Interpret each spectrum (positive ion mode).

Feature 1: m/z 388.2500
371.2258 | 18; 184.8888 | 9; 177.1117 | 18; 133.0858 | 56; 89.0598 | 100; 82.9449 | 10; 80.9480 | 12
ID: Fragments with one fitting formula: 133.0858 C6H13O3+, 89.0598 C4H9O2+. Possible markers: 133.0858 (polyethylene glycol unit), 89.0598 (polyethylene glycol unit). Tentative formulas, best first: C20H38NO4S+, score 0.68. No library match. RT 332 s.

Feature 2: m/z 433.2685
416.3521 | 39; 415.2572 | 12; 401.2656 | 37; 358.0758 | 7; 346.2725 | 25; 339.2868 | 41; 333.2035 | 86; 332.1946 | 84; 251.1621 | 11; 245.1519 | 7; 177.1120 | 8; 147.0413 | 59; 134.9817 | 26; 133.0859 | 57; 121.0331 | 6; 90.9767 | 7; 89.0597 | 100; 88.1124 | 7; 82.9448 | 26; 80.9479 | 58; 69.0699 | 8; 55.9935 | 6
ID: Composition C20H43NaO6P+; not identified further. A better scan would help confirm this. RT 331 s.

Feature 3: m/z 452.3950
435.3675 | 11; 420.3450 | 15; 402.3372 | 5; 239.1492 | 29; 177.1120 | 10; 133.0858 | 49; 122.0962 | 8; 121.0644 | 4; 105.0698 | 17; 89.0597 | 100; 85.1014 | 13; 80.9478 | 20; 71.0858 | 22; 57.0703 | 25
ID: [M+NH4]+ of C24H50O6; a weak lead is CCCCCCCCCCCCCCOCCOCCOCCOCCOCCO or something close to it. Likely class: Organooxygen compounds. RT 328 s.
Ranked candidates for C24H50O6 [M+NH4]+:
CCCCCCCCCCCCCCOCCOCCOCCOCCOCCO 0.52
something else 0.48
Peak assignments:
57.0703 C4H9+
71.0858 C5H11+
85.1014 C6H13+
105.0698 C8H9+
121.0644 C8H9O+
239.1492 C10H23O6+
435.3675 C24H51O6+ (loss of NH3)

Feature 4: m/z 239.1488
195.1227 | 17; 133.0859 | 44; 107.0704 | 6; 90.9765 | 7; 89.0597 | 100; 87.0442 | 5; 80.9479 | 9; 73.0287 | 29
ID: [M+H]+ of C10H22O6, probably pentaethylene glycol, OCCOCCOCCOCCOCCO. Likely class: Organooxygen compounds. RT 333 s.
Ranked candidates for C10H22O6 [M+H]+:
pentaethylene glycol, OCCOCCOCCOCCOCCO 0.87
something else 0.13
Peak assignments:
73.0287 C3H5O2+
87.0442 C4H7O2+
89.0597 C4H9O2+
107.0704 C4H11O3+
133.0859 C6H13O3+
195.1227 C8H19O5+ (loss of C2H4O)

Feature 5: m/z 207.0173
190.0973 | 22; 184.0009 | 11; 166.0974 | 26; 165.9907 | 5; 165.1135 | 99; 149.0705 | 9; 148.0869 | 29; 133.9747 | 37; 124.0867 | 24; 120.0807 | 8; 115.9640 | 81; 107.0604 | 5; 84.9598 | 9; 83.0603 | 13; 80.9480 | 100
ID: Fragments with one fitting formula: 83.0603 C4H7N2+. No formula scored well. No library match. RT 328 s.

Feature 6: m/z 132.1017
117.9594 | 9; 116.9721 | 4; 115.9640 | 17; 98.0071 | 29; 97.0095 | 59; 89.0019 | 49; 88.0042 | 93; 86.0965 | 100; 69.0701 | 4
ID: [M+H]+ of C6H13NO2; a weak lead is Leucine, CC(C)CC(N)C(=O)O or something close to it. Much of the strong signal is not assigned to this ion. RT 325 s.

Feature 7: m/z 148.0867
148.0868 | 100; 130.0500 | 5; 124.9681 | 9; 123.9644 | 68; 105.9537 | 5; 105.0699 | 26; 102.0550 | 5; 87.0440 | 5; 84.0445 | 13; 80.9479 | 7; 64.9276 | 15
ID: Composition C8H10N3+; not identified further. A better scan would help confirm this. RT 332 s.

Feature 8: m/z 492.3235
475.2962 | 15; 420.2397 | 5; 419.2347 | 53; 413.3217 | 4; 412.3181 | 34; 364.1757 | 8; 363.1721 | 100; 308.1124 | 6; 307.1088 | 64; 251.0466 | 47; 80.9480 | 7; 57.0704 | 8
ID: [M+NH4]+ of C28H43O4P; best candidate, uncertain: bis(2,4-ditert-butylphenyl) hydrogen phosphate, CC(C)(C)c1ccc(OP(=O)(O)Oc2ccc(C(C)(C)C)cc2C(C)(C)C)c(C(C)(C)C)c1. Likely class: Organic phosphoric acids and derivatives. RT 338 s.
Ranked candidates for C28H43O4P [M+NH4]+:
bis(2,4-ditert-butylphenyl) hydrogen phosphate, CC(C)(C)c1ccc(OP(=O)(O)Oc2ccc(C(C)(C)C)cc2C(C)(C)C)c(C(C)(C)C)c1 0.63
bis(2,6-ditert-butylphenyl) hydrogen phosphate, CC(C)(C)c1cccc(C(C)(C)C)c1OP(=O)(O)Oc1c(C(C)(C)C)cccc1C(C)(C)C 0.04
bis(3,5-ditert-butylphenyl) hydrogen phosphate, CC(C)(C)c1cc(OP(=O)(O)Oc2cc(C(C)(C)C)cc(C(C)(C)C)c2)cc(C(C)(C)C)c1 0.03
something else 0.30
Peak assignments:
57.0704 C4H9+
251.0466 C12H12O4P+
307.1088 C16H20O4P+
363.1721 C20H28O4P+
419.2347 C24H36O4P+ (loss of C4H11N)
475.2962 C28H44O4P+ (loss of NH3)

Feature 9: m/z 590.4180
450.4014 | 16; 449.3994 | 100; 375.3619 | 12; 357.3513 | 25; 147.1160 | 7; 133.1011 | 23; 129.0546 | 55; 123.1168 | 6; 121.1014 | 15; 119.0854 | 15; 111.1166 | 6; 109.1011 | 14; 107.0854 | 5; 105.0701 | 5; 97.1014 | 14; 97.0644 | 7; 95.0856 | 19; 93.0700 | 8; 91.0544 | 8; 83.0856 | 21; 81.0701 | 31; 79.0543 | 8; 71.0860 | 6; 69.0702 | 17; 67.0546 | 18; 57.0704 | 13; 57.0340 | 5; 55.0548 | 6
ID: Ion formula probably C31H61NO7P+. Likely class: Glycerophospholipids. RT 328 s.
Peak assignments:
55.0548 C4H7+
57.0340 C3H5O+
57.0704 C4H9+
67.0546 C5H7+
69.0702 C5H9+
71.0860 C5H11+
79.0543 C6H7+
81.0701 C6H9+
83.0856 C6H11+
91.0544 C7H7+
93.0700 C7H9+
95.0856 C7H11+
97.0644 C6H9O+
97.1014 C7H13+
105.0701 C8H9+
107.0854 C8H11+
109.1011 C8H13+
111.1166 C8H15+
119.0854 C9H11+
121.1014 C9H13+
123.1168 C9H15+
129.0546 C6H9O3+
133.1011 C10H13+
147.1160 C11H15+
357.3513 C26H45+
375.3619 C26H47O+
449.3994 C29H53O3+

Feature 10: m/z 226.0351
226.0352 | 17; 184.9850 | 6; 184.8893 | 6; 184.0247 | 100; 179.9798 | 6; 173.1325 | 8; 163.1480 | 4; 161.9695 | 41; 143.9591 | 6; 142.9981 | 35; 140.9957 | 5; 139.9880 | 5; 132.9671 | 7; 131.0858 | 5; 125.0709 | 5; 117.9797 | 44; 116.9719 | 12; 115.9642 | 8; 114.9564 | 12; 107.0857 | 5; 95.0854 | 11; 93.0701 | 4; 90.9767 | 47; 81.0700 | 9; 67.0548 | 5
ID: Likely inorganic or metal-containing ion. A better scan would help confirm this. RT 337 s.

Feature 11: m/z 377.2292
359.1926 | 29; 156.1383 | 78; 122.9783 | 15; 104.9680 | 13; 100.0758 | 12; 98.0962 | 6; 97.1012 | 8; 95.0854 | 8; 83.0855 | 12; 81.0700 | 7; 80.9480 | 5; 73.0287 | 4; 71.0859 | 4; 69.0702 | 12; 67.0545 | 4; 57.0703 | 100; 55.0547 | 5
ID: Ion formula probably C20H34NaO5+. This ion alone may not settle the call. RT 333 s.

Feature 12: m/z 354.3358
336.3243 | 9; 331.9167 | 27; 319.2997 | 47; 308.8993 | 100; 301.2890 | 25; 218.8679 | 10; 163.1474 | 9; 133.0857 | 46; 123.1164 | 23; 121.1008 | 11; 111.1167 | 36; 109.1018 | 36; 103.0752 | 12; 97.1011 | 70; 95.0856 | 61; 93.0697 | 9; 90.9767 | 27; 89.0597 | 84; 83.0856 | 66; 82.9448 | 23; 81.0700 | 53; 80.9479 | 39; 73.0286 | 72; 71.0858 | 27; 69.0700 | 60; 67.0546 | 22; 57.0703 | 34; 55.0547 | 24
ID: Composition C22H44NO2+; not identified further. RT 327 s.
Peak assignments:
55.0547 C4H7+
57.0703 C4H9+
67.0546 C5H7+
69.0700 C5H9+
71.0858 C5H11+
73.0286 C3H5O2+
81.0700 C6H9+
83.0856 C6H11+
93.0697 C7H9+
95.0856 C7H11+
97.1011 C7H13+
103.0752 C5H11O2+
109.1018 C8H13+
111.1167 C8H15+
121.1008 C9H13+
123.1164 C9H15+
163.1474 C12H19+
301.2890 C22H37+ (loss of 2 H2O + NH3)
319.2997 C22H39O+ (loss of H2O + NH3)

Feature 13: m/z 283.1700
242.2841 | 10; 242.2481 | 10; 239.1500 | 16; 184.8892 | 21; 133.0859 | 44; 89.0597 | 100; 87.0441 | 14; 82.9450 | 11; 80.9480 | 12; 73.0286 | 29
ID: Ion formula probably C19H23O2+. Possibly formed in the source. RT 330 s.
Peak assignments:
73.0286 C3H5O2+
87.0441 C4H7O2+

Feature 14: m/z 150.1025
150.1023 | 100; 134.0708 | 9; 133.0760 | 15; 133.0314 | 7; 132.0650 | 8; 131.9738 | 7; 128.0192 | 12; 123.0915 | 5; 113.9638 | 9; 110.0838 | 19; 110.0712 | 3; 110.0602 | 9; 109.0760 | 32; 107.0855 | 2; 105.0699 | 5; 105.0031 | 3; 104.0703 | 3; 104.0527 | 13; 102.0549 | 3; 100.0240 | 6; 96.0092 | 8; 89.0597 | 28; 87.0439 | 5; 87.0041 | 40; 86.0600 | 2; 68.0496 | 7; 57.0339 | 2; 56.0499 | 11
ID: Composition C8H12N3+; not identified further. RT 329 s.

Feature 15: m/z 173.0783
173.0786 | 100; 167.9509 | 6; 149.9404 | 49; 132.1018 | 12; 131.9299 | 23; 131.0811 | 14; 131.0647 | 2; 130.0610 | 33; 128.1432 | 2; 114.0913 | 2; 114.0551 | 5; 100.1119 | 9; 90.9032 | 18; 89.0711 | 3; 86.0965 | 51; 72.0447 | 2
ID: Fragments with one fitting formula: 131.0811 C5H11N2O2+, 114.0551 C5H8NO2+. No formula scored well. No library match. RT 329 s.

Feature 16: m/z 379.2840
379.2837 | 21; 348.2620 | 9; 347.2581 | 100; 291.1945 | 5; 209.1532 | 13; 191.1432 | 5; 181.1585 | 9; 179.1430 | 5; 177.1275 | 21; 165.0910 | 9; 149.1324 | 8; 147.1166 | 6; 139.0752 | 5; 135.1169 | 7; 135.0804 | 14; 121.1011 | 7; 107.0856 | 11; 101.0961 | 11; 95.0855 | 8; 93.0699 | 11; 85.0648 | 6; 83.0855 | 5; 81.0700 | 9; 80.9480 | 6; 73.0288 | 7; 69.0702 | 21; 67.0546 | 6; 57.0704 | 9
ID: Ion C23H39O4+, likely [M+H]+ of C23H38O4; structure open. RT 328 s.
Peak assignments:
57.0704 C4H9+
67.0546 C5H7+
69.0702 C5H9+
73.0288 C3H5O2+
81.0700 C6H9+
83.0855 C6H11+
85.0648 C5H9O+
93.0699 C7H9+
95.0855 C7H11+
101.0961 C6H13O+
107.0856 C8H11+
121.1011 C9H13+
135.0804 C9H11O+
135.1169 C10H15+
139.0752 C8H11O2+
147.1166 C11H15+
149.1324 C11H17+
165.0910 C10H13O2+
177.1275 C12H17O+
179.1430 C12H19O+
181.1585 C12H21O+
191.1432 C13H19O+
209.1532 C13H21O2+
291.1945 C18H27O3+ (loss of C5H12O)
347.2581 C22H35O3+ (loss of CH4O)
379.2837 precursor

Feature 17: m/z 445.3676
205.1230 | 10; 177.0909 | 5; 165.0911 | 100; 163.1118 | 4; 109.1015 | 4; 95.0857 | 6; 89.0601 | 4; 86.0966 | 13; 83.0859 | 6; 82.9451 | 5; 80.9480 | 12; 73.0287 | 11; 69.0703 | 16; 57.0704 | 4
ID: Fragments with one fitting formula: 95.0857 C7H11+, 86.0966 C5H12N+, 83.0859 C6H11+, 73.0287 C3H5O2+, 69.0703 C5H9+. No formula scored well. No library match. RT 337 s.

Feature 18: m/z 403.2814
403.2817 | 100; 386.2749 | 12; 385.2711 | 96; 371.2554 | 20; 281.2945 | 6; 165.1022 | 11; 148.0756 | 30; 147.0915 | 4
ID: Mass differences fit H2O to 385.2711, CH4O to 371.2554. Tentative formulas, best first: C20H39N2O6+, score 0.58; C21H35N6O2+, score 0.18. The first would be C20H38N2O6 as [M+H]+. Assuming C20H39N2O6+: assigned ions: 385.2711 C20H37N2O5+, 371.2554 C19H35N2O5+, 281.2945 C18H37N2+, 165.1022 C9H13N2O+, 148.0756 C9H10NO+, 147.0915 C9H11N2+. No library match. RT 327 s.

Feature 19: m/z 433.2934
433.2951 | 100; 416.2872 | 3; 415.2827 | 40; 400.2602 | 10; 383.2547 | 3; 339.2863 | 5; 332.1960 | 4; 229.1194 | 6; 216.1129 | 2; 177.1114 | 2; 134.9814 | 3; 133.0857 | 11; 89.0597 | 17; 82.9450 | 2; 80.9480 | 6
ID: Mass differences fit H2O to 415.2827. Fragments with one fitting formula: 89.0597 C4H9O2+. Possible markers: 89.0597 (polyethylene glycol unit). Tentative formulas, best first: C24H42NaO5+, score 0.19. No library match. RT 326 s.

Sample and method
Source given for the study: environmental samples
Acquired on: Q Exactive
Preparation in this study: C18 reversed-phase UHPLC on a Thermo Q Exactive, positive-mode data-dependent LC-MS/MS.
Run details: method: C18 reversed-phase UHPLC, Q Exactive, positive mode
Study: EMP 500 Metabolomics
Tags: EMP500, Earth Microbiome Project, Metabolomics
